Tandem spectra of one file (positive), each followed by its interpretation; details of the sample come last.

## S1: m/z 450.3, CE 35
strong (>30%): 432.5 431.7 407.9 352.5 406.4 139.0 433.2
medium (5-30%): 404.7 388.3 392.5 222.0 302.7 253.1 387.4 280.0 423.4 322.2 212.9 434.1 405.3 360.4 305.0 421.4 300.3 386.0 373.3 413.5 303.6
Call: Tentative composition C25H40NO6+. This spectrum alone may not be enough to confirm it. Observed at 92.0 min.

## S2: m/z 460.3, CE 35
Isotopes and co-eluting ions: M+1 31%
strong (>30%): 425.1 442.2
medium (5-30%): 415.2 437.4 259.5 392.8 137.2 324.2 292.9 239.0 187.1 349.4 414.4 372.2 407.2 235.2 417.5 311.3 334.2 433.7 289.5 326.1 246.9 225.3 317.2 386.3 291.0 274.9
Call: Tentative composition C24H46NO7+. This spectrum alone may not be enough to confirm it. Observed at 92.5 min.

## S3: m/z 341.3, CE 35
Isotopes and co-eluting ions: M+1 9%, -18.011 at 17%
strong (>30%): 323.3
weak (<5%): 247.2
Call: Tentative composition C23H33O2+. This spectrum alone may not be enough to confirm it. Observed at 92.3 min.

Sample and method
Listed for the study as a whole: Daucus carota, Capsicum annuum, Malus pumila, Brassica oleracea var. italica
Acquired on: LTQ-FT (Thermo Fisher Scientific)
Sample: organism: Daucus carota; tissue: root; isolate: KDRI2022_SE62_KP003
Study: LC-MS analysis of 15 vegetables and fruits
